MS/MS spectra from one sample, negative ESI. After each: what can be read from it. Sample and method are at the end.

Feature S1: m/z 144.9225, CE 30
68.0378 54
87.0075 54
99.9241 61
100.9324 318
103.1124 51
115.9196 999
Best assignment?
Reads as inorganic or metal-containing ion. (p = 0.80). Retention time: 1.1 min.

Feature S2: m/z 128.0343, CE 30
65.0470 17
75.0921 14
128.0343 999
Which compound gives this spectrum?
The ion is C5H6NO3-. A better scan would help confirm this. Retention time: 1.1 min.

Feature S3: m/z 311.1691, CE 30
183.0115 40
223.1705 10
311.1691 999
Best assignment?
Likely formula C17H28O3S ([M-H]-, ion C17H27O3S-). A better scan would help confirm this. (p = 0.71). Retention time: 1.1 min.
Chance of each structure for C17H28O3S [M-H]-: 4-undecan-2-ylbenzenesulfonic acid, CCCCCCCCCC(C)c1ccc(S(=O)(=O)O)cc1, p=0.19 | 4-undecylbenzenesulfonic acid, CCCCCCCCCCCc1ccc(S(=O)(=O)O)cc1, p=0.08 | 4-undecan-3-ylbenzenesulfonic acid, CCCCCCCCC(CC)c1ccc(S(=O)(=O)O)cc1, p=0.03 | none of these, p=0.70
Peaks: 311.1691: C17H27O3S- precursor | 223.1705: C14H23O2- (loss of C3H4OS) | 183.0115: C8H7O3S-

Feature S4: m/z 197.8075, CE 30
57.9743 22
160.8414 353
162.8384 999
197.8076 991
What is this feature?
Reads as inorganic or metal-containing ion. A better scan would help confirm this. (p = 0.78). Retention time: 1.1 min.

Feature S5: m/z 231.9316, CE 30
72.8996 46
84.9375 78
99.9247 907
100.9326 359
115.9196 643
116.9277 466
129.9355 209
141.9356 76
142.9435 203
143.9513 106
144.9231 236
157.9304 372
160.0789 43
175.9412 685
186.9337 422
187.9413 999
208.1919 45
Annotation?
Reads as inorganic or metal-containing ion. (p = 0.80). Retention time: 1.1 min.

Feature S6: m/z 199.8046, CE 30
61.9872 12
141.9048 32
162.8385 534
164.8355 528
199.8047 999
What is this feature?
Reads as inorganic or metal-containing ion. A better scan would help confirm this. (p = 0.78). Retention time: 1.1 min.

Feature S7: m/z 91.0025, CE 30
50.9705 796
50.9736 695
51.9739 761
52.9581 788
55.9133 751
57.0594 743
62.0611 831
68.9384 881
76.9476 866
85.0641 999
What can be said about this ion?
Reads as inorganic or metal-containing ion. (p = 0.65). Retention time: 1.1 min.

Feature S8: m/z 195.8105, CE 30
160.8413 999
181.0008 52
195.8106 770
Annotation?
Reads as inorganic or metal-containing ion. (p = 0.80). Retention time: 1.1 min.

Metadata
Species: Arabidopsis thaliana
Acquired on: Thermo Q Exactive HF hybrid Orbitrap
Preparation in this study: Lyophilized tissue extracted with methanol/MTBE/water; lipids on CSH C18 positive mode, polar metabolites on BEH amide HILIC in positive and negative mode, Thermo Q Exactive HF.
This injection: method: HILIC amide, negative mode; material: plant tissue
Dataset: Arabidopsis Nit1 knockout metabolomics
Repository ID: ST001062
